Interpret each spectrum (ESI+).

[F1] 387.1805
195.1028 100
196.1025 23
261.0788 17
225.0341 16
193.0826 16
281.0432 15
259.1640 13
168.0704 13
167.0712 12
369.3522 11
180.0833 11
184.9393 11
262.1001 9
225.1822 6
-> Best ion formula, uncertain: C22H27O6+. A better scan would help confirm this. Much of the strong signal is not assigned to this ion. Retention time: 431 s.

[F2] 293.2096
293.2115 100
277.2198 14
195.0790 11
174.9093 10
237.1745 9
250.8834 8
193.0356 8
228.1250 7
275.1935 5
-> Best ion formula, uncertain: C18H29O3+. A better scan would help confirm this. Retention time: 378 s.

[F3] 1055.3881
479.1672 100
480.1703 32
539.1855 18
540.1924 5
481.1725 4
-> Best ion formula, uncertain: C54H64NaO20+. Retention time: 304 s.

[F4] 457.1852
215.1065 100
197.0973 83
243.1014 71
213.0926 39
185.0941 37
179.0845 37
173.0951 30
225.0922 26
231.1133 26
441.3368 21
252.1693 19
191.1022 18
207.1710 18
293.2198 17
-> Best ion formula, uncertain: C25H29O8+. A better scan would help confirm this. Retention time: 304 s.

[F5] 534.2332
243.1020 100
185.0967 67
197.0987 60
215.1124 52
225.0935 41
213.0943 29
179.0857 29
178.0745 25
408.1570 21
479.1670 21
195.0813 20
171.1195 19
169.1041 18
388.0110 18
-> Best ion formula, uncertain: C27H36NO10+. A better scan would help confirm this. Much of the strong signal is not assigned to this ion. Retention time: 305 s.

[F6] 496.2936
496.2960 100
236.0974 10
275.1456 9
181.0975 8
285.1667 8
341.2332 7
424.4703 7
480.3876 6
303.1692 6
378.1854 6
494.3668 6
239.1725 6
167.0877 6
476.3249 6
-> Best ion formula, uncertain: C28H44NNaO3P+. This ion alone may not settle the call. Retention time: 520 s.

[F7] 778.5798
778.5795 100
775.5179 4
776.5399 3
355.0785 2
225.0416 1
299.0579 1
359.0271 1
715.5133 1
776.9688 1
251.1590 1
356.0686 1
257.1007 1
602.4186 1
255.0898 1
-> Composition C43H81NNaO9+; not identified further. This ion alone may not settle the call. Retention time: 612 s.

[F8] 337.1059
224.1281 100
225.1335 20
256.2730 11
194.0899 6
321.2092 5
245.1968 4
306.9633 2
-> Ranked ion formulas (unconfirmed): C15H18ClN4O3+ (score 0.10, explains 56%). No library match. Retention time: 477 s.

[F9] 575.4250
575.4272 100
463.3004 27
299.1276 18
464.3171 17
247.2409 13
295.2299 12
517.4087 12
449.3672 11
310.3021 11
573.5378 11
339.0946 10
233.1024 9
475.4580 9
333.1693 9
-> Best ion formula, uncertain: C33H60NaO6+. A better scan would help confirm this. Retention time: 640 s.

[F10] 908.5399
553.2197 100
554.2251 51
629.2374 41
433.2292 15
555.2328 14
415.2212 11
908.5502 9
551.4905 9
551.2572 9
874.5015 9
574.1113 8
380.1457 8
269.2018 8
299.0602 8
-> Best ion formula, uncertain: C55H72N4NaO6+. What was isolated is the M+1 isotope of that ion. Retention time: 628 s.

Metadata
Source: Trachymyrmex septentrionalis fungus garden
Instrument: maXis
Material: fungus garden
Extract: dichloromethane/methanol
Method: C18 reversed phase, ESI, maXis Q-TOF
Title: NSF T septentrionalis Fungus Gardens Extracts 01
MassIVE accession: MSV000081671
